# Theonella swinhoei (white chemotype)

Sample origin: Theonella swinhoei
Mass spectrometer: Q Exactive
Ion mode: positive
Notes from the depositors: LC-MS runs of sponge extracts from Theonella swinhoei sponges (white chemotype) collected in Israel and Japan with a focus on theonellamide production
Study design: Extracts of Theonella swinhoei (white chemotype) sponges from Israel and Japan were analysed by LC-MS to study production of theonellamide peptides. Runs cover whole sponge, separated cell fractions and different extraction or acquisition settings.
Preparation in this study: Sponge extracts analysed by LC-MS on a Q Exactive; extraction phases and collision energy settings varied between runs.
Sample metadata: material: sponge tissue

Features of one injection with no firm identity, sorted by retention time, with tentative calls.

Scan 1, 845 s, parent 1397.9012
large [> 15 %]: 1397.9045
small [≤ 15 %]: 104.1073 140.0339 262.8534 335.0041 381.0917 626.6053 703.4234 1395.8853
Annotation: Tentative composition C77H130NaO20+. This scan alone may not settle the call.

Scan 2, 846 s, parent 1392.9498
large [> 15 %]: 97.0651 [C6H9O+] 105.0700 [C8H9+] 107.0855 [C8H11+] 109.1010 [C8H13+] 123.0804 [C8H11O+] 124.0835 125.0958 [C8H13O+] 133.1010 [C10H13+] 135.1168 [C10H15+] 137.0955 159.1164 175.1485 [C13H19+] 183.1373 223.1694 [C14H23O2+] 224.1731 263.2002 335.7900 548.1721 685.2375 937.5408 [C46H81O19+]
small [≤ 15 %]: 180.9168
Annotation: Ion C77H134NO20+, likely [M+NH4]+ of C77H130O20; structure open. This scan alone may not settle the call. Confidence 0.72.

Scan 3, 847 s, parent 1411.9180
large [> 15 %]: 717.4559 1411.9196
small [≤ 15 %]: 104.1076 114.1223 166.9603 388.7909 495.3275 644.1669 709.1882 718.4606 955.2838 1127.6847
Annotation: Tentative composition C78H132NaO20+.
